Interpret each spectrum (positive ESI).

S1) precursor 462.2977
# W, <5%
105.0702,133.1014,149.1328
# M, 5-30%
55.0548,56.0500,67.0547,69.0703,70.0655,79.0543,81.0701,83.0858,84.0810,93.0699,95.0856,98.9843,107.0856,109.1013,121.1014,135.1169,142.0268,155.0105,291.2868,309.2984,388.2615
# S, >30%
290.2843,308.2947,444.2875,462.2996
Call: Probably LPE O-18:3, C23H44NO6P, as [M+H]+. tR 6.1 min.
Peak formulas, by exact mass: 462.2996: precursor | 444.2875: C23H43NO5P+ loss of H2O | 388.2615: C20H39NO4P+ loss of C3H6O2 | 308.2947: C20H38NO+ loss of C3H7O5P | 290.2843: C20H36N+ loss of C3H9O6P | 155.0105: C3H8O5P+ | 149.1328: C11H17+ | 142.0268: C2H9NO4P+ | 135.1169: C10H15+ | 133.1014: C10H13+ | 121.1014: C9H13+ | 109.1013: C8H13+ | 107.0856: C8H11+ | 105.0702: C8H9+ | 98.9843: H4O4P+ | 95.0856: C7H11+ | 93.0699: C7H9+ | 84.0810: C5H10N+ | 83.0858: C6H11+ | 81.0701: C6H9+ | 79.0543: C6H7+ | 70.0655: C4H8N+ | 69.0703: C5H9+ | 67.0547: C5H7+ | 56.0500: C3H6N+ | 55.0548: C4H7+

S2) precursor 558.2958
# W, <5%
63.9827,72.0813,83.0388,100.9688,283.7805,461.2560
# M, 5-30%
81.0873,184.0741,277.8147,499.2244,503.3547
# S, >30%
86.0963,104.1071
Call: A weak lead: LPC 18:2, C26H50NO7P, [M+K]+. tR 6.1 min.
Peak formulas, by exact mass: 499.2244: C23H41KO7P+ loss of C3H9N | 104.1071: C5H14NO+ | 86.0963: C5H12N+ | 72.0813: C4H10N+

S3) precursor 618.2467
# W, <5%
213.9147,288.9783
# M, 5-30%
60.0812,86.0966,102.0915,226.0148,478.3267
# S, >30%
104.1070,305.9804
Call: Small ions: 104.1070 C5H14NO+, 102.0915 C5H12NO+, 86.0966 C5H12N+, 60.0812 C3H10N+. tR 6.1 min.

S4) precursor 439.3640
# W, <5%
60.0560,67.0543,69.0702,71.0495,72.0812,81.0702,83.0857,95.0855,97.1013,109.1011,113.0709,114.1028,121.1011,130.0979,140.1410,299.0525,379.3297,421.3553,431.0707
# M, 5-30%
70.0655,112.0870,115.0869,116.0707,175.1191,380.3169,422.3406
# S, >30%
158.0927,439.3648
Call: A weak lead: FA 18:1 amide of arginine, C24H46N4O3, [M+H]+. tR 6.1 min.
Peak formulas, by exact mass: 439.3648: precursor | 380.3169: C23H42NO3+ loss of CH5N3 | 175.1191: C6H15N4O2+ | 158.0927: C6H12N3O2+ | 130.0979: C5H12N3O+ | 116.0707: C5H10NO2+ | 115.0869: C5H11N2O+ | 114.1028: C5H12N3+ | 113.0709: C5H9N2O+ | 112.0870: C5H10N3+ | 81.0702: C6H9+ | 70.0655: C4H8N+

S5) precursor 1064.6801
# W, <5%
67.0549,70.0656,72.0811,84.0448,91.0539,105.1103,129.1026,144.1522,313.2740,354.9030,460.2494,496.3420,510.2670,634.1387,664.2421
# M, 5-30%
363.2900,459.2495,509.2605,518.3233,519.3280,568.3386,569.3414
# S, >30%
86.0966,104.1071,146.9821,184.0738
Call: Small ions: 104.1071 C5H14NO+, 86.0966 C5H12N+. tR 6.1 min.

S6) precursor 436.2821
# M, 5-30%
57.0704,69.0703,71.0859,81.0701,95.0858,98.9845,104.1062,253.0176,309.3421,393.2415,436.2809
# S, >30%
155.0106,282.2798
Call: Probably LPE 16:0, C21H44NO7P, as [M+H-H2O]+. tR 6.1 min.
Peak formulas, by exact mass: 436.2809: precursor | 393.2415: C19H38O6P+ loss of C2H5N | 282.2798: C18H36NO+ loss of C3H7O5P | 155.0106: C3H8O5P+ | 104.1062: C5H14NO+ | 98.9845: H4O4P+ | 95.0858: C7H11+ | 81.0701: C6H9+ | 71.0859: C5H11+ | 69.0703: C5H9+ | 57.0704: C4H9+

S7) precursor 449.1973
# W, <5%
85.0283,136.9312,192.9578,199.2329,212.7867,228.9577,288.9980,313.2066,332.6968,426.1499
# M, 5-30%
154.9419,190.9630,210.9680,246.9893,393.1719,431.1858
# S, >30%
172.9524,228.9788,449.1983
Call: Candidate ion formulas, none certain: C22H34NaO6S+ (65% of fragment height). tR 6.1 min.

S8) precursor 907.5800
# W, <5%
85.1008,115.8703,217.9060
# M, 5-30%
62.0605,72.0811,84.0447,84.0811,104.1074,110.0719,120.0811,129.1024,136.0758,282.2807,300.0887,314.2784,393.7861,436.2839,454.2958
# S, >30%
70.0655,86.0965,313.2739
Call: Ion formula probably C42H89N2O14P2+. tR 6.1 min.
Peak formulas, by exact mass: 454.2958: C28H40NO4+ | 313.2739: C19H37O3+ | 136.0758: C8H10NO+ | 120.0811: C8H10N+ | 104.1074: C5H14NO+ | 86.0965: C5H12N+ | 85.1008: C6H13+ | 84.0811: C5H10N+ | 84.0447: C4H6NO+ | 72.0811: C4H10N+ | 70.0655: C4H8N+ | 62.0605: C2H8NO+

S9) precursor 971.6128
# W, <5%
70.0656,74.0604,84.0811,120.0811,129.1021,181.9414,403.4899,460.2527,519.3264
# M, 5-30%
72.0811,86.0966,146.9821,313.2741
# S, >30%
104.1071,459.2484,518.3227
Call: Small ions: 104.1071 C5H14NO+, 86.0966 C5H12N+, 72.0811 C4H10N+. tR 6.2 min.

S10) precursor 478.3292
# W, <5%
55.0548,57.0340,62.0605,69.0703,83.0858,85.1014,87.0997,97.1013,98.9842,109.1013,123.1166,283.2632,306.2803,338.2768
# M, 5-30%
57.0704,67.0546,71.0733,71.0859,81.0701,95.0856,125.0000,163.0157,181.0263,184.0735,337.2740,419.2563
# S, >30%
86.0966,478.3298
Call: Probably LPC 16:0, C24H50NO7P, as [M+H-H2O]+. tR 6.2 min.
Peak formulas, by exact mass: 478.3298: precursor | 419.2563: C21H40O6P+ loss of C3H9N | 337.2740: C21H37O3+ loss of C3H12NO3P | 184.0735: C5H15NO4P+ | 181.0263: C5H10O5P+ | 163.0157: C5H8O4P+ | 125.0000: C2H6O4P+ | 109.1013: C8H13+ | 95.0856: C7H11+ | 86.0966: C5H12N+ | 83.0858: C6H11+ | 81.0701: C6H9+ | 71.0859: C5H11+ | 69.0703: C5H9+ | 67.0546: C5H7+ | 62.0605: C2H8NO+ | 57.0704: C4H9+

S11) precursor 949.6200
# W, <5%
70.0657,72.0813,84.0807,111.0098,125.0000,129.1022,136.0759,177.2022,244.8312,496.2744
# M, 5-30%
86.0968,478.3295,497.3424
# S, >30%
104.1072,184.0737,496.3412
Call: Small ions: 104.1072 C5H14NO+, 86.0968 C5H12N+. tR 6.2 min.

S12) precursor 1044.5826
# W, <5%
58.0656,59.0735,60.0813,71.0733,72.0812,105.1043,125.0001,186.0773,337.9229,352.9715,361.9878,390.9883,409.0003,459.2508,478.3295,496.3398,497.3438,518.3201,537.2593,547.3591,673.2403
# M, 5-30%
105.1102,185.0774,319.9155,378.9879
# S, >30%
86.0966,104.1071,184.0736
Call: Small ions: 104.1071 C5H14NO+, 86.0966 C5H12N+. tR 6.2 min.

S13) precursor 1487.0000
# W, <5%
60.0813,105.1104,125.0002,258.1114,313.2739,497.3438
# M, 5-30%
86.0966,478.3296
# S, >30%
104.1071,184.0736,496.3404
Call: Small ions: 104.1071 C5H14NO+, 86.0966 C5H12N+. tR 6.2 min.

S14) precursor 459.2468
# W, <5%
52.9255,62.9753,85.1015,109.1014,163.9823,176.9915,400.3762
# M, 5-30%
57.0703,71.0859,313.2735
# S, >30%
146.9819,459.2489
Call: Ion formula probably C21H41NaO7P+. Class: Glycerophospholipids. tR 6.2 min.
Peak formulas, by exact mass: 459.2489: precursor | 313.2735: C19H37O3+ loss of C2H4NaO4P | 146.9819: C2H5NaO4P+ | 71.0859: C5H11+ | 57.0703: C4H9+
Ranked candidates for C21H41O7P [M+Na]+: 0.12 CCCCCCCCCCCCCCCC(=O)OCC(O)COP1(=O)OCCO1 (in silico) | 0.88 none of these

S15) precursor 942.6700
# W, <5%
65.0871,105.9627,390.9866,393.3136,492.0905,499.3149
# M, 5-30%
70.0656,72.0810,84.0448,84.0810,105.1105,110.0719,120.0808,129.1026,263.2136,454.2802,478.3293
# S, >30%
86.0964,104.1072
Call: Small ions: 120.0808 C8H10N+, 104.1072 C5H14NO+, 86.0964 C5H12N+, 84.0810 C5H10N+, 84.0448 C4H6NO+, 72.0810 C4H10N+, 70.0656 C4H8N+. tR 6.2 min.

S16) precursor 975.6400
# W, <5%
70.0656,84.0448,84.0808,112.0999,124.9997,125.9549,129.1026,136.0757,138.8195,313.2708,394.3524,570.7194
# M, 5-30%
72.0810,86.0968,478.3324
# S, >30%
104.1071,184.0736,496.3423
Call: Small ions: 104.1071 C5H14NO+, 86.0968 C5H12N+, 72.0810 C4H10N+. tR 6.2 min.

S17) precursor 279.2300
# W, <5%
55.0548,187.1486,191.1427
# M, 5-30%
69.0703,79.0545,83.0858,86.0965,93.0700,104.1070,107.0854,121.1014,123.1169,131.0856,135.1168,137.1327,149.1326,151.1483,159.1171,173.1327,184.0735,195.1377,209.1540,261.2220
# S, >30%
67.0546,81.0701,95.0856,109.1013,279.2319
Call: Ion formula probably C16H32NaO2+. Possibly formed in the source. tR 6.2 min.
Peak formulas, by exact mass: 279.2319: precursor | 151.1483: C11H19+ loss of C5H13NaO2 | 149.1326: C11H17+ loss of C5H15NaO2 | 137.1327: C10H17+ loss of C6H15NaO2 | 135.1168: C10H15+ loss of C6H17NaO2 | 123.1169: C9H15+ loss of C7H17NaO2 | 121.1014: C9H13+ loss of C7H19NaO2 | 109.1013: C8H13+ loss of C8H19NaO2 | 107.0854: C8H11+ loss of C8H21NaO2 | 95.0856: C7H11+ loss of C9H21NaO2 | 93.0700: C7H9+ loss of C9H23NaO2 | 83.0858: C6H11+ loss of C10H21NaO2 | 81.0701: C6H9+ loss of C10H23NaO2 | 79.0545: C6H7+ | 69.0703: C5H9+ | 67.0546: C5H7+ | 55.0548: C4H7+

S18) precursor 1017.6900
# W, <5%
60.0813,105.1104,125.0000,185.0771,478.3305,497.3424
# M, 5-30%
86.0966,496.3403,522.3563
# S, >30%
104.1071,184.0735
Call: Small ions: 104.1071 C5H14NO+, 86.0966 C5H12N+. tR 6.3 min.

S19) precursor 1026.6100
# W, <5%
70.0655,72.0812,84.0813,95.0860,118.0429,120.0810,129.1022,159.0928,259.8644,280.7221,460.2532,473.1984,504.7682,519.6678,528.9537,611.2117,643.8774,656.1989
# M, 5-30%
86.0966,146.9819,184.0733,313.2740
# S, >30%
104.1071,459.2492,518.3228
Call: Small ions: 104.1071 C5H14NO+, 86.0966 C5H12N+. tR 6.3 min.

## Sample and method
Sample origin: Mus musculus
Acquired on: Q Exactive
Study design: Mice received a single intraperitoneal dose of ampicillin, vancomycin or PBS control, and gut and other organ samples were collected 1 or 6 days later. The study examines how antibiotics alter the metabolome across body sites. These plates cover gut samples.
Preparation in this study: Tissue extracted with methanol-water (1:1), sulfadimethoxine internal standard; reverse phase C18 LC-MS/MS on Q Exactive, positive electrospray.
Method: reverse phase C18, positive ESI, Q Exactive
Material: duodenum
Extract: methanol-water (1:1)
Study: ABX 3D Mouse Plates 1-16
